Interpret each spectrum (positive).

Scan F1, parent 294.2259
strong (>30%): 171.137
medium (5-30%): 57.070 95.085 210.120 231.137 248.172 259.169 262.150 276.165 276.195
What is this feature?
Small ions: 95.085 C7H11+, 57.070 C4H9+. RT 17.7 min.

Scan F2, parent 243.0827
strong (>30%): 226.080 [C15H14S+•] 243.083 [precursor]
medium (5-30%): 183.116 [C14H15+ (COS lost)] 197.132 215.142 225.127
weak (<5%): 187.111 199.148 201.127 225.163
Identity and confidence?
C15H15OS+; most likely C15H14OS as [M+H]+. No structure assigned. RT 17.7 min.
Possible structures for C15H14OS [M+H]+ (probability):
  9,9-dimethylthioxanthene 10-oxide, CC1(C)c2ccccc2S(=O)c2ccccc21: 10%
  2,7-dimethyl-9H-thioxanthene 10-oxide, Cc1ccc2c(c1)Cc1cc(C)ccc1S2=O: 7%
  2-ethyl-8-methyldibenzothiophene 5-oxide, CCc1ccc2c(c1)-c1cc(C)ccc1S2=O: 4%
  1,2-dimethyl-9H-thioxanthene 10-oxide, Cc1ccc2c(c1C)Cc1ccccc1S2=O: 4%
  other: 75%

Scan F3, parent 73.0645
strong (>30%): 55.054 [C4H7+ (H2O lost)] 73.065 [precursor]
weak (<5%): 53.039
Which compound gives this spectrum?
C4H9O+; most likely C4H8O as [M+H]+. No structure assigned. RT 17.8 min.
Possible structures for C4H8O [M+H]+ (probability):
  Butanone, CCC(C)=O: 47%
  2-methylpropanal, CC(C)C=O: 11%
  other: 42%

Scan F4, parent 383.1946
strong (>30%): 115.075 [C6H11O2+]
medium (5-30%): 69.070 [C5H9+] 73.065 [C4H9O+] 95.085 [C7H11+] 97.065 [C6H9O+] 107.085 [C8H11+] 167.085 [C13H11+] 365.173 365.212 365.247
What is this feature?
Ion formula probably C22H27N2O4+. RT 17.8 min.
Possible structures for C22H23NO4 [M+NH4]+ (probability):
  N#CC(C(=O)OCCCCCC(=O)O)C(c1ccccc1)c1ccccc1 (in silico): 12%
  other: 88%

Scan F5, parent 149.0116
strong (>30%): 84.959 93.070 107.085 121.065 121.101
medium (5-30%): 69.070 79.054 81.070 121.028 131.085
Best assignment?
Unknown. RT 17.8 min.

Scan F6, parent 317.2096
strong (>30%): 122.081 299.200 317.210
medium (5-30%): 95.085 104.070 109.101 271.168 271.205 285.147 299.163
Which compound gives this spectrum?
Ion formula probably C20H29O3+. RT 17.8 min.

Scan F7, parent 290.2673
strong (>30%): 290.268 [precursor]
medium (5-30%): 198.221 [C13H28N+ (C3H8O3 lost)] 242.247 [C15H32NO+ (CH4O2 lost)] 272.173 272.257 [C16H34NO2+ (H2O lost)]
weak (<5%): 122.081 [C4H12NO3+] 186.221 [C12H28N+] 216.109 224.236 [C15H30N+ (CH6O3 lost)] 230.126
Which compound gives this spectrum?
[M+H]+ of C16H35NO3; a weak lead is 2-(dodecylamino)-2-(hydroxymethyl)propane-1,3-diol, CCCCCCCCCCCCNC(CO)(CO)CO or something close to it. Likely class: Organonitrogen compounds. RT 17.8 min.
Possible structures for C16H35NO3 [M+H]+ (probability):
  2-(dodecylamino)-2-(hydroxymethyl)propane-1,3-diol, CCCCCCCCCCCCNC(CO)(CO)CO: 59%
  other: 41%

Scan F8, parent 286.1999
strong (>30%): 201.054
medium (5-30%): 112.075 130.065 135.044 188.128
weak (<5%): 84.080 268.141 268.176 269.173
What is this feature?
Small ions: 112.075 C6H10NO+. RT 17.8 min.

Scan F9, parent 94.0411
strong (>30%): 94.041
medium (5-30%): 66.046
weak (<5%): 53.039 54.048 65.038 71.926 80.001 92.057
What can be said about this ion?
Neutral losses: CO to 66.046. Small ions: 65.038 C5H5+, 53.039 C4H5+. RT 17.8 min.

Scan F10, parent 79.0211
strong (>30%): 63.998 79.021 [precursor]
medium (5-30%): 61.011 [C2H5S+ (H2O lost)]
weak (<5%): 62.018 62.990
Annotation?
Best structure, with high confidence: Dimethyl sulfoxide, C[S+](C)[O-] (C2H6OS, [M+H]+). RT 17.8 min.
Possible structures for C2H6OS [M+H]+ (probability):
  Dimethyl sulfoxide, C[S+](C)[O-]: 90%
  other: 10%

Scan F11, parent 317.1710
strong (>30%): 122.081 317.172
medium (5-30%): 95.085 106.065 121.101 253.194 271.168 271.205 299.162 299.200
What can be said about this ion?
Ion formula probably C17H26NaO4+. This scan alone may not settle the call. RT 17.8 min.

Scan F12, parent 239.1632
strong (>30%): 165.054 193.122 [C12H17O2+ (C2H6O lost)] 221.116 221.153 [C14H21O2+ (H2O lost)] 239.163 [precursor]
medium (5-30%): 95.085 [C7H11+] 193.158 [C13H21O+ (CH2O2 lost)] 197.132 211.111 221.097
What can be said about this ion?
Ion formula C14H23O3+; adduct and structure open. RT 17.8 min.

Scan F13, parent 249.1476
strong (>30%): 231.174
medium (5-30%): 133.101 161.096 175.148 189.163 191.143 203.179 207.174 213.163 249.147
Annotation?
C15H21O3+; most likely C15H20O3 as [M+H]+. No structure assigned. RT 17.8 min.

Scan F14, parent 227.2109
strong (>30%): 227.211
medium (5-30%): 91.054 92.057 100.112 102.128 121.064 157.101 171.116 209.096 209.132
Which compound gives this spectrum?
Ion formula C13H27N2O+; adduct and structure open. This scan alone may not settle the call. RT 17.9 min.

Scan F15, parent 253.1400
strong (>30%): 111.041 [C4H8NaO2+] 253.140 [precursor]
medium (5-30%): 95.085 [C7H11+] 98.984 165.088 [C8H14NaO2+ (C4H8O2 lost)] 175.148 189.163 221.117 235.111 235.169
What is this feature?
C12H22NaO4+; most likely C12H22O4 as [M+Na]+. No structure assigned. RT 17.9 min.
Possible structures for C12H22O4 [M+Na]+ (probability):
  3-butanoyloxyoctanoic acid, CCCCCC(CC(=O)O)OC(=O)CCC: 43%
  other: 57%

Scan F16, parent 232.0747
strong (>30%): 105.033 [C7H5O+] 232.075 [precursor]
medium (5-30%): 204.080 [C15H10N+ (CO lost)] 222.091
weak (<5%): 177.069 [C14H9+ (C2HNO lost)] 203.073
Best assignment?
Likely 2-Cyano-3,3-diphenylacrylic acid, N#CC(C(=O)O)=C(c1ccccc1)c1ccccc1 (C16H11NO2, [M+H-H2O]+). Likely class: Benzene and substituted derivatives. RT 17.9 min.
Possible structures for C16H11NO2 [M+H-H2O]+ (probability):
  2-Cyano-3,3-diphenylacrylic acid, N#CC(C(=O)O)=C(c1ccccc1)c1ccccc1: 80%
  other: 20%

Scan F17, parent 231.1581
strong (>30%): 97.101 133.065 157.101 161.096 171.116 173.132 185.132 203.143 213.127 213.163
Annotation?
Ion formula probably C12H23O4+. This ion alone may not settle the call. RT 17.9 min.

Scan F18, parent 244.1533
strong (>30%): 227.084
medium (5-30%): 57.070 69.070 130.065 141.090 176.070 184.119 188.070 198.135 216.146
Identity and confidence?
Ion formula C12H22NO4+; adduct and structure open. This scan alone may not settle the call. RT 17.9 min.

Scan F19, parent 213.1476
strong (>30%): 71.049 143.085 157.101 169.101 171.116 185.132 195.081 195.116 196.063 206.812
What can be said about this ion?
Ion formula probably C12H21O3+. RT 17.9 min.

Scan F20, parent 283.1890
strong (>30%): 237.163 265.085 265.122 265.158 265.179 [C16H25O3+ (H2O lost)]
medium (5-30%): 81.070 [C6H9+] 109.101 [C8H13+] 195.116 [C15H15+ (CH12O4 lost)] 223.111 223.148
Identity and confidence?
Ion formula probably C16H27O4+. RT 17.9 min.

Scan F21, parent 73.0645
strong (>30%): 55.054 [C4H7+ (H2O lost)] 73.065 [precursor]
weak (<5%): 58.041
What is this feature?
C4H9O+; most likely C4H8O as [M+H]+. No structure assigned. Likely class: Organooxygen compounds. RT 17.9 min.
Possible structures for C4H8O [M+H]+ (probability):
  Butanone, CCC(C)=O: 47%
  2-methylpropanal, CC(C)C=O: 11%
  other: 42%

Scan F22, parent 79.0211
strong (>30%): 63.998 79.021 [precursor]
medium (5-30%): 61.011 [C2H5S+ (H2O lost)]
weak (<5%): 62.018 62.990
Which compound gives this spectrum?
Best structure, with high confidence: Dimethyl sulfoxide, C[S+](C)[O-] (C2H6OS, [M+H]+). RT 18.0 min.
Possible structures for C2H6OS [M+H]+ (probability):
  Dimethyl sulfoxide, C[S+](C)[O-]: 90%
  other: 10%

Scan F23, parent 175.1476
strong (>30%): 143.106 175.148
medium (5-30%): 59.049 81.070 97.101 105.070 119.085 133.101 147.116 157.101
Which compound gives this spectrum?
Ion formula probably C13H19+. RT 18.0 min.

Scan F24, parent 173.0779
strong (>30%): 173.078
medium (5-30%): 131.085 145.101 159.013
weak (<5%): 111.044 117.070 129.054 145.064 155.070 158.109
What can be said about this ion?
Ion formula probably C6H14NaO4+. This ion alone may not settle the call. RT 18.0 min.

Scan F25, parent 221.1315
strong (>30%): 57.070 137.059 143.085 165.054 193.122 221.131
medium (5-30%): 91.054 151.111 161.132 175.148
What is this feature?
Ion formula C17H17+; adduct and structure open. This scan alone may not settle the call. RT 18.0 min.

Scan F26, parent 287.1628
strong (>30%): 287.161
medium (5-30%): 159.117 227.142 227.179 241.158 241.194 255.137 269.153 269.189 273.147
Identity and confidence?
Neutral losses: H2O to 269.153, CH4O to 255.137, CH2O2 to 241.158, C2H4O2 to 227.142. Small ions: 159.117 C12H15+. RT 18.0 min.

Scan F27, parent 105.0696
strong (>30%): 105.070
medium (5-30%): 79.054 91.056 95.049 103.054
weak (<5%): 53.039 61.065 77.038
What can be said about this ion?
Ion formula C8H9+; adduct and structure open. RT 18.0 min.

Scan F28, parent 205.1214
strong (>30%): 187.148 205.122 [precursor]
medium (5-30%): 121.101 [C9H13+ (C4H4O2 lost)] 135.080 [C9H11O+ (C4H6O lost)] 145.101 [C11H13+ (C2H4O2 lost)] 147.116 [C11H15+ (C2H2O2 lost)] 149.096 [C10H13O+ (C3H4O lost)] 159.116 [C12H15+ (CH2O2 lost)] 161.132 [C12H17+ (CO2 lost)] 187.111 [C13H15O+ (H2O lost)]
What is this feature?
Ion formula C13H17O2+; adduct and structure open. RT 18.0 min.

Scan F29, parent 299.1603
strong (>30%): 299.162 [precursor]
medium (5-30%): 239.143 [C17H19O+ (H5NaO2 lost)] 253.158 253.194 267.137 281.155 281.189
weak (<5%): 95.085 [C7H11+] 109.101 [C8H13+] 239.178
What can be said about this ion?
Ion formula probably C17H24NaO3+. This ion alone may not settle the call. RT 18.0 min.

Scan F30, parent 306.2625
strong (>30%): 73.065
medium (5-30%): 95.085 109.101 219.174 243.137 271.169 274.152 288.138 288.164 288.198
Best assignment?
Ion formula probably C16H36NO4+. This scan alone may not settle the call. RT 18.1 min.

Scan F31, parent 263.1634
strong (>30%): 245.153 [C16H21O2+ (H2O lost)] 263.162 [precursor]
medium (5-30%): 95.085 [C7H11+] 109.101 [C8H13+] 133.101 [C10H13+] 203.142 [C14H19O+ (C2H4O2 lost)] 203.179 217.158 [C15H21O+ (CH2O2 lost)] 231.137 [C15H19O2+ (CH4O lost)] 245.189
Which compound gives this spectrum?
C16H23O3+; most likely C16H22O3 as [M+H]+. No structure assigned. RT 18.1 min.

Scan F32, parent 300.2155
strong (>30%): 149.096 [C10H13O+] 282.161
medium (5-30%): 81.070 [C6H9+] 95.085 [C7H11+] 109.101 [C8H13+] 123.117 [C9H15+] 223.169 [C14H23O2+ (C2H7NO2 lost)] 254.163 254.199 282.192
Annotation?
Ion formula probably C16H30NO4+. RT 18.1 min.

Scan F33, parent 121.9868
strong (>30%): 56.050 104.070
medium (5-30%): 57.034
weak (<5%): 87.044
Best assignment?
Likely inorganic or metal-containing ion. This scan alone may not settle the call. RT 18.1 min.

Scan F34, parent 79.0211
strong (>30%): 63.998 79.021 [precursor]
medium (5-30%): 61.011 [C2H5S+ (H2O lost)]
weak (<5%): 62.019 62.990
What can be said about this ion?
Best structure, with high confidence: Dimethyl sulfoxide, C[S+](C)[O-] (C2H6OS, [M+H]+). RT 18.2 min.
Possible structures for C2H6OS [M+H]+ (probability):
  Dimethyl sulfoxide, C[S+](C)[O-]: 90%
  other: 10%

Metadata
Mass spectrometer: Q Exactive HF
Preparation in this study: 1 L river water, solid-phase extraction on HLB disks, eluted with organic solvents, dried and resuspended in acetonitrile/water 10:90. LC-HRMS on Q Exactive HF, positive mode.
Method: LC-HRMS Q Exactive HF, positive mode
Material: river surface water
Setting: river, Luxembourg monitoring
Extract: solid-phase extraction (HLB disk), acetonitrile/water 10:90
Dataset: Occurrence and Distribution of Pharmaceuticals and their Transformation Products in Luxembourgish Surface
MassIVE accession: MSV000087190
